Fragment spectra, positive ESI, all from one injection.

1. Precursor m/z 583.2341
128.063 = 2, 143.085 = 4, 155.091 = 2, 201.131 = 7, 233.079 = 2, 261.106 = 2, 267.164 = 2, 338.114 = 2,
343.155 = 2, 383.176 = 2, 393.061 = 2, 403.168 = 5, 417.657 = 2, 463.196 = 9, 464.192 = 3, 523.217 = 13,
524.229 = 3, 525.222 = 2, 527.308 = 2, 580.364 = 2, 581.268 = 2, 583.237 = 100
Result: The ion is C26H40NaO13+. This scan alone may not settle the call. Eluted at 4.4 min.

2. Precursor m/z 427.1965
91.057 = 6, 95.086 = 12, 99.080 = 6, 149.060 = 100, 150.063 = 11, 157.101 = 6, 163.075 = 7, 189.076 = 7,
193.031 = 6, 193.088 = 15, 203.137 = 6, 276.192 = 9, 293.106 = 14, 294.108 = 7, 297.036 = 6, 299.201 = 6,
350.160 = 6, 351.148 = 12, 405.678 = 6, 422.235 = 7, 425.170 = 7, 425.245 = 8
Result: By mass alone: 157.101 C12H13+, 95.086 C7H11+. Eluted at 4.4 min.

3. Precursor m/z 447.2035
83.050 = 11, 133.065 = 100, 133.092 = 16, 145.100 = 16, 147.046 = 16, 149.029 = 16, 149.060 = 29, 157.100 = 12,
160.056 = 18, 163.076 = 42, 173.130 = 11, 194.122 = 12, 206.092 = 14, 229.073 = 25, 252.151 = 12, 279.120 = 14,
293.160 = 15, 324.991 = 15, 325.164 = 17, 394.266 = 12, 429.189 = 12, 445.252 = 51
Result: By mass alone: 145.100 C11H13+, 83.050 C5H7O+. Eluted at 4.4 min.

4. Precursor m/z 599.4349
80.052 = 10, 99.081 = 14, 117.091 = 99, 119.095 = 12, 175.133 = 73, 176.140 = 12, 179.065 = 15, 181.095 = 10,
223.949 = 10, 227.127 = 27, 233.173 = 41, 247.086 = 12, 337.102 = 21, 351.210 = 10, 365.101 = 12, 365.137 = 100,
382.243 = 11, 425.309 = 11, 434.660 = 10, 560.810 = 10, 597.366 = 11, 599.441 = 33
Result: Best ion formula, uncertain: C30H63O11+. Eluted at 4.9 min.

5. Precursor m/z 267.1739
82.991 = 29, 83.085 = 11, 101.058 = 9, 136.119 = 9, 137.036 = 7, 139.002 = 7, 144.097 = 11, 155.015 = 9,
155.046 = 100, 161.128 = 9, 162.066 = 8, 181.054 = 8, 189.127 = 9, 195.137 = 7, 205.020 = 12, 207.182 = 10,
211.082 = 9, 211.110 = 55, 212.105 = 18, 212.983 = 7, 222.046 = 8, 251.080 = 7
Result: By mass alone: 83.085 C6H11+. Eluted at 4.7 min.

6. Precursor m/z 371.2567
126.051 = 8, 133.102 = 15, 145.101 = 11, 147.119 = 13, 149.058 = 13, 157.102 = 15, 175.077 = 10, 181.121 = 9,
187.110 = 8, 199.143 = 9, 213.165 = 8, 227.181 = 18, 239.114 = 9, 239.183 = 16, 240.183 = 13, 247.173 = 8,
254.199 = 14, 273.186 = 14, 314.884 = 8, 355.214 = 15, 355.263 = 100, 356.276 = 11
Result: Best ion formula, uncertain: C24H35O3+. Eluted at 4.5 min.

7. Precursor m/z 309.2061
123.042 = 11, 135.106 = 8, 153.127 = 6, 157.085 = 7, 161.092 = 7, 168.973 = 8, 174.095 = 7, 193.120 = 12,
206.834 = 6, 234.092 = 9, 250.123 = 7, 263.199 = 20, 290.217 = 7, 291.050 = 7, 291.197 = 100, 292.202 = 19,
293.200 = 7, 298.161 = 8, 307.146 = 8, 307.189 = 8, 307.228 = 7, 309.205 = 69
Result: Best ion formula, uncertain: C18H29O4+. Eluted at 5.0 min.

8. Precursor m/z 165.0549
92.073 = 3, 102.975 = 3, 105.034 = 9 C7H5O+, 106.039 = 3, 120.080 = 4, 121.029 = 46 C7H5O2+, 124.085 = 6, 129.064 = 5,
138.070 = 3, 138.126 = 5, 139.015 = 2, 142.016 = 2, 142.060 = 3, 150.076 = 3, 157.046 = 4, 163.030 = 4,
165.055 = 100 C9H9O3+ (precursor)
Result: The ion is C9H9O3+. This scan alone may not settle the call. Confidence 0.97. Eluted at 4.6 min.

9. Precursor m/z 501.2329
95.052 = 7, 123.085 = 4, 147.082 = 5, 159.114 = 5, 163.076 = 5 C10H11O2+, 183.114 = 8, 201.128 = 23 C14H17O+, 202.132 = 5,
215.033 = 5 C12H7O4+, 233.079 = 11 C13H13O4+, 261.111 = 100 C15H17O4+, 261.151 = 9, 262.110 = 10, 263.163 = 4 C16H23O3+, 288.117 = 4, 295.092 = 5,
321.169 = 9 C18H25O5+, 334.155 = 4, 338.119 = 4, 347.022 = 6, 381.071 = 5, 441.212 = 9 C22H33O9+
Result: Best ion formula, uncertain: C24H37O11+. Confidence 0.59. Eluted at 4.4 min.
Chance of each structure for C24H36O11 [M+H]+: CC(=O)OCC12CC(OC(=O)CC(C)C)C(C)(O)C(O)C1OC1C(O)C(OC(C)=O)C2(C)C12CO2 (0.19); not listed (0.81)

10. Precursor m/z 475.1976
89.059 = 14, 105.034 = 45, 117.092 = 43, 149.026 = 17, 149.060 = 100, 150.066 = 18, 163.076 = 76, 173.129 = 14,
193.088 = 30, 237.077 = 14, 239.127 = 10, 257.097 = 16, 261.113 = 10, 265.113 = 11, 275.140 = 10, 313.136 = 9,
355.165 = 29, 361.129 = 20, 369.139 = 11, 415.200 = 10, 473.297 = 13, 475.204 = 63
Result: Tentative formulas, best first: C26H27N4O5+ (score 0.08, explains 82%). By mass alone: 89.059 C4H9O2+. Eluted at 5.0 min.

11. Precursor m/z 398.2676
137.061 = 4, 157.022 = 3, 187.001 = 4, 209.189 = 3, 216.102 = 4, 219.053 = 3, 233.085 = 4, 264.168 = 5,
264.270 = 9, 277.180 = 6, 282.278 = 17, 283.282 = 4, 300.290 = 94 C18H38NO2+, 301.296 = 24, 327.154 = 3, 337.101 = 5,
338.104 = 8, 339.109 = 4, 351.673 = 4, 362.284 = 4, 396.170 = 4, 398.267 = 100 C18H41NO6P+ (precursor)
Result: Likely the lipid SPBP 18:0;O3 (C18H40NO6P, [M+H]+). Confidence 0.79. Eluted at 5.1 min.

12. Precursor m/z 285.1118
91.056 = 11, 105.036 = 4, 109.101 = 5, 117.074 = 6, 149.032 = 7, 149.060 = 100 C9H9O2+, 150.061 = 6, 163.075 = 55 C10H11O2+,
178.073 = 5, 199.152 = 5, 215.023 = 7, 220.889 = 4, 237.058 = 5, 240.198 = 4, 242.132 = 7, 249.187 = 7,
258.166 = 6, 262.956 = 4, 265.092 = 5, 267.193 = 4, 281.899 = 5, 283.192 = 4
Result: The ion is C17H17O4+. This scan alone may not settle the call. Confidence 0.96. Eluted at 4.9 min.

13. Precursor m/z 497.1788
116.990 = 3, 125.094 = 4 C6H14NaO+, 173.080 = 3 C8H13O4+, 183.099 = 3 C8H16NaO3+, 189.107 = 3, 192.115 = 3, 204.143 = 2, 218.162 = 3,
231.091 = 3, 259.090 = 2, 261.113 = 29 C15H17O4+, 277.075 = 6, 281.206 = 3, 319.082 = 2 C16H15O7+, 351.741 = 4, 367.200 = 3,
373.178 = 3 C23H26NaO3+, 375.136 = 3, 381.102 = 4, 495.215 = 4, 495.271 = 7, 497.176 = 100 C25H30NaO9+ (precursor)
Result: Best ion formula, uncertain: C25H30NaO9+. This scan alone may not settle the call. Confidence 0.75. Eluted at 4.9 min.

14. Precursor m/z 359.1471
99.985 = 3, 105.034 = 8 C7H5O+, 121.067 = 3, 131.089 = 3, 134.061 = 3, 149.129 = 3, 162.081 = 4, 163.074 = 34 C10H11O2+,
185.979 = 3, 193.095 = 3, 221.119 = 3, 237.057 = 3, 243.119 = 3, 247.170 = 3, 300.109 = 3, 307.256 = 3,
324.299 = 4, 340.158 = 4, 345.187 = 3, 357.201 = 4, 357.244 = 3, 359.149 = 100 C20H23O6+ (precursor)
Result: Ion C20H23O6+, likely [M+H]+ of C20H22O6; structure open. This scan alone may not settle the call. Confidence 0.77. Eluted at 4.8 min.

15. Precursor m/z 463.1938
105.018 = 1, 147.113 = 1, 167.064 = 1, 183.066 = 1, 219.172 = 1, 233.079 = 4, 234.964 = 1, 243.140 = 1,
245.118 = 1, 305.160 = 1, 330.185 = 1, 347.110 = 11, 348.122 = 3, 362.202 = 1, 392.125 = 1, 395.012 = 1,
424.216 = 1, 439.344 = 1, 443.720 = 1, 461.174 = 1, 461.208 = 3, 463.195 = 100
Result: By mass alone: 147.113 C6H15N2O2+, 105.018 C3H5O4+. Eluted at 4.7 min.

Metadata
Source: Homo sapiens
MS platform: maXis
Study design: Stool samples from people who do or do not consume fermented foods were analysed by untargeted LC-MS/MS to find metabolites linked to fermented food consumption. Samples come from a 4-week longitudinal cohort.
Material: feces
Dataset: Danone fermentation study
Accession: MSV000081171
